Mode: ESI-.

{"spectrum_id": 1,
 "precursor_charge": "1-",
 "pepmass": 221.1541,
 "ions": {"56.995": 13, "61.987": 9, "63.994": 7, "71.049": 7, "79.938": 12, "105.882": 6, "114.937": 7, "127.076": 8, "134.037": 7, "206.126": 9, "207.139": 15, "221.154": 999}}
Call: Ion formula probably C14H21O2-. This scan alone may not settle the call. Elutes at 3.8 min. CE 35.

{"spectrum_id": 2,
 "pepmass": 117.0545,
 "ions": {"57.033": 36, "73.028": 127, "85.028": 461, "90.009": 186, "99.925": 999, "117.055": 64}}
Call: Ion formula probably C5H9O3-. The spectrum may be mixed. Elutes at 3.8 min. CE 35.

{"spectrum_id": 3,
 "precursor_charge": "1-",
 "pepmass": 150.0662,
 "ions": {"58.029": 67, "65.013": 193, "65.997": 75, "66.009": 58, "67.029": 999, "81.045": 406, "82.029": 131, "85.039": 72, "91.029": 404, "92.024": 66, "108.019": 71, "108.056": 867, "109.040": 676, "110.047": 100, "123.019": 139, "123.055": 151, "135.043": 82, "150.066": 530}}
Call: Precursor loses HCN to 123.055, C2H2O to 108.056. Tentative formulas, best first: C7H8N3O-, score 0.70. If right, neutral C7H9N3O, [M-H]-. If C7H8N3O-: fragments: 123.055 C6H7N2O-, 109.040 C5H5N2O-, 108.056 C5H6N3-, 108.019 C4H2N3O-, 92.024 C4H2N3-, 91.029 C5H3N2-, 85.039 C3H5N2O-, 82.029 C4H4NO-, 81.045 C4H5N2-, 67.029 C3H3N2-, 65.997 C3NO-, 65.013 C3HN2-, 58.029 C2H4NO-. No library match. Elutes at 3.8 min. CE 35.

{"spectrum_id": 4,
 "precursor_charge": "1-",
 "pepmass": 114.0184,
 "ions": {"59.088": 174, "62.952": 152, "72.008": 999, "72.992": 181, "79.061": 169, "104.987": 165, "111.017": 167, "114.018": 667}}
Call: Precursor loses C2H2O to 72.008. Fragments with one fitting formula: 72.992 C2HO3-, 72.008 C2H2NO2-. Formula: undetermined. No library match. Elutes at 3.9 min. CE 35.

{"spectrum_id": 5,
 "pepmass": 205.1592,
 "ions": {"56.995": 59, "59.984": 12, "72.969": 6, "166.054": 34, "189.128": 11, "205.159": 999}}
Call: Ion formula probably C14H21O-. May be an in-source fragment. Elutes at 3.9 min. CE 35.

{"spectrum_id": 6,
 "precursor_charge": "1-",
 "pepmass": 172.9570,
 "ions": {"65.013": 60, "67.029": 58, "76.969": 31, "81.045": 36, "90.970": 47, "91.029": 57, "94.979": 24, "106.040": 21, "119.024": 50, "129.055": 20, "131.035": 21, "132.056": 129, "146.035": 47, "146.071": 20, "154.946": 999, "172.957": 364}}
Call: Tentative formulas, best first: C5H2ClN2OS-, score 0.08. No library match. Elutes at 3.9 min. CE 35.

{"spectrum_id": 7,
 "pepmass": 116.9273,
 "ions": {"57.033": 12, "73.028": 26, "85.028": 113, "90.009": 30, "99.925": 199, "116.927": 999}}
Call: Formula: undetermined. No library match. The spectrum may be mixed. Elutes at 4.0 min. CE 35.

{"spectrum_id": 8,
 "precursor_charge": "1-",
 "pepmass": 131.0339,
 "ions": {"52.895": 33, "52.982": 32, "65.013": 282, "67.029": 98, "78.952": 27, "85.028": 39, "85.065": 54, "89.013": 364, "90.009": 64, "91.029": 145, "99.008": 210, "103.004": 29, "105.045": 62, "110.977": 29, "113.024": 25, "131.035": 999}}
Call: The ion at 65.013 would be the monomer if this is a proton-bound dimer. Precursor loses CH4O to 99.008, CH2O2 to 85.028. Fragments with one fitting formula: 113.024 C5H5O3-, 99.008 C4H3O3-, 67.029 C3H3N2-. Formula: undetermined. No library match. Elutes at 4.0 min. CE 35.

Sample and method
Mass spectrometer: Q Exactive
Sample: material: standard mix of compounds in water; method: HILIC negative mode DDA; run type: standard; sample source: Standards; chromatography: HILIC; SeQuant ZIC- pHILIC (150 x 2.1mm,5um)
Data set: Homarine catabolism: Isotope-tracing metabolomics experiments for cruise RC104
